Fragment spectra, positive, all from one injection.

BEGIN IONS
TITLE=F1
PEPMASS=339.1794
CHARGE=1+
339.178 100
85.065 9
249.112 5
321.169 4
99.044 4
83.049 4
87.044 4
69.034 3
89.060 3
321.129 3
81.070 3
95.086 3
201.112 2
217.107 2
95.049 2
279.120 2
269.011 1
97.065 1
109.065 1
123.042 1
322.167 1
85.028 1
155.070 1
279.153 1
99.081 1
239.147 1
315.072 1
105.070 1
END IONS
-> Best ion formula, uncertain: C18H27O6+. A better scan would help confirm this. (p = 0.77). tR 118 s.
Fragment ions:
  69.034: C4H5O+
  81.070: C6H9+
  83.049: C5H7O+
  85.028: C4H5O2+
  85.065: C5H9O+
  87.044: C4H7O2+
  89.060: C4H9O2+
  95.049: C6H7O+
  95.086: C7H11+
  97.065: C6H9O+
  99.044: C5H7O2+
  99.081: C6H11O+
  105.070: C8H9+
  109.065: C7H9O+
  155.070: C8H11O3+
  201.112: C10H17O4+
  217.107: C10H17O5+
  249.112: C14H17O4+ (loss of C4H10O2)
  321.169: C18H25O5+ (loss of H2O)
  339.178: precursor

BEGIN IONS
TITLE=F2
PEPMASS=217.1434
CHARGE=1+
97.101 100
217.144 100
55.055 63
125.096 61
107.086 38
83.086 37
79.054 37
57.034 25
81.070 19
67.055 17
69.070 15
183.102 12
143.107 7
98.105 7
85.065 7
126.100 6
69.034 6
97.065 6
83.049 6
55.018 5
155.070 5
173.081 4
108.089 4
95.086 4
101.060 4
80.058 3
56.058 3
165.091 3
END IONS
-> Tentatively the lipid MG 8:0;O (C11H22O5, [M+H-H2O]+). (p = 0.78). tR 119 s.
Fragment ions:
  55.018: C3H3O+
  55.055: C4H7+
  57.034: C3H5O+
  67.055: C5H7+
  69.034: C4H5O+
  69.070: C5H9+
  79.054: C6H7+
  81.070: C6H9+
  83.049: C5H7O+
  83.086: C6H11+
  85.065: C5H9O+
  97.065: C6H9O+
  97.101: C7H13+
  107.086: C8H11+
  125.096: C8H13O+ (loss of C3H8O3)
  143.107: C8H15O2+ (loss of C3H6O2)
  155.070: C8H11O3+ (loss of C3H10O)
  173.081: C8H13O4+ (loss of C3H8)
  183.102: C10H15O3+ (loss of CH6O)
  217.144: precursor

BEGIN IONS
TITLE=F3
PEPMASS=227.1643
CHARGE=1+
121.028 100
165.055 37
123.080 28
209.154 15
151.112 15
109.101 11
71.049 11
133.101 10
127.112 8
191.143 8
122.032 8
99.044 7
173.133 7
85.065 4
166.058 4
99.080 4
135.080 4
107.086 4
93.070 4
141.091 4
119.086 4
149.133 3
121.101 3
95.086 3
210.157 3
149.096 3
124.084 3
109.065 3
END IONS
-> Ion C13H23O3+, likely [M+H]+ of C13H22O3; structure open. tR 119 s.

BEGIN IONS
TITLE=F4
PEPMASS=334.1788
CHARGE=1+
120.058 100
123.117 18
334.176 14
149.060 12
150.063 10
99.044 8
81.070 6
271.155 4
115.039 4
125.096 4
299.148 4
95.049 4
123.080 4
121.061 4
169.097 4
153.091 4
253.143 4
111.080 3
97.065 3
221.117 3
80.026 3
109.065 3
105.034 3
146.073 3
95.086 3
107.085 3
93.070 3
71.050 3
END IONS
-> Ion C16H29ClNO4+, likely [M+H]+ of C16H28ClNO4; structure open. A better scan would help confirm this. (p = 0.71). tR 120 s.
Fragment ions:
  81.070: C6H9+
  95.049: C6H7O+
  99.044: C5H7O2+
  115.039: C5H7O3+
  120.058: C5H11ClN+
  123.080: C8H11O+
  123.117: C9H15+
  125.096: C8H13O+
  149.060: C9H9O2+
  334.176: precursor

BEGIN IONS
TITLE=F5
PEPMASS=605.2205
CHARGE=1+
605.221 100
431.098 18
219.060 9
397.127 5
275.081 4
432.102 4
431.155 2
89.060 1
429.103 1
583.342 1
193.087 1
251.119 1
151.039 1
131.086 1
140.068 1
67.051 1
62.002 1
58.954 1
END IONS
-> [M+Na]+ of C28H38O13; probably Lyoniresinol 9'-glucoside, COc1cc(C2c3c(cc(OC)c(O)c3OC)CC(CO)C2COC2OC(CO)C(O)C(O)C2O)cc(OC)c1O or a near isomer. (p = 0.75). tR 120 s.
Fragment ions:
  89.060: C4H9O2+
  131.086: C10H11+
  151.039: C8H7O3+
  193.087: C11H13O3+
  397.127: C20H22NaO7+
  431.098: C19H20NaO10+
  605.221: precursor
Ranked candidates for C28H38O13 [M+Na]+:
  Lyoniresinol 9'-glucoside, COc1cc(C2c3c(cc(OC)c(O)c3OC)CC(CO)C2COC2OC(CO)C(O)C(O)C2O)cc(OC)c1O 47%
  Lyoniresinol 9-glucoside, COc1cc(C2c3c(cc(OC)c(O)c3OC)CC(COC3OC(CO)C(O)C(O)C3O)C2CO)cc(OC)c1O 4%
  something else 49%

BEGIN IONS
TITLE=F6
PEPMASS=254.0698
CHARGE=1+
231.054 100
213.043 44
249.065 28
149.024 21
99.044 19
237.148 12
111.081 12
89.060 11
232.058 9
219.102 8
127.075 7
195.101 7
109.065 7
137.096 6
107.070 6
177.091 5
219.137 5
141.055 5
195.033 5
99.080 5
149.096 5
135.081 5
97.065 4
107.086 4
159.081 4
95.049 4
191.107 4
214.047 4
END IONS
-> Reads as metal adduct ion. (p = 0.54). tR 120 s.

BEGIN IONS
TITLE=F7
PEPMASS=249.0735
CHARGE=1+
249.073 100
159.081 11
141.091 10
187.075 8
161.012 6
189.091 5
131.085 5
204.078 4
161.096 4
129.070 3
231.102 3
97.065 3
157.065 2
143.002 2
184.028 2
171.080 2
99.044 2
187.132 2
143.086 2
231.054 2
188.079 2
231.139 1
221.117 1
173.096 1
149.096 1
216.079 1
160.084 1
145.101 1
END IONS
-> Best ion formula, uncertain: C11H14NaO5+. A better scan would help confirm this. tR 120 s.

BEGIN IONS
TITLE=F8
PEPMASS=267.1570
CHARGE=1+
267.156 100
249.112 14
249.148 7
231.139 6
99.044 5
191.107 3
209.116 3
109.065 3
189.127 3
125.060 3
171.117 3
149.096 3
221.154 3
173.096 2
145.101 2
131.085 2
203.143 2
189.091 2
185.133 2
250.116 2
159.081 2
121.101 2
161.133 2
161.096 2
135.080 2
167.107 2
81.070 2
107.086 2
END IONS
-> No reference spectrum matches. No formula scored well. Mass differences fit H2O to 249.148. Small ions: 131.085 C10H11+, 81.070 C6H9+. tR 121 s.

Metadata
Organism or sample type: Homo sapiens
Mass spectrometer: Q Exactive
Sample metadata: extract: ethanol-water (9:1); material: oral cavity swab; time: day 3; method: C18 reverse phase, positive ESI, Q Exactive
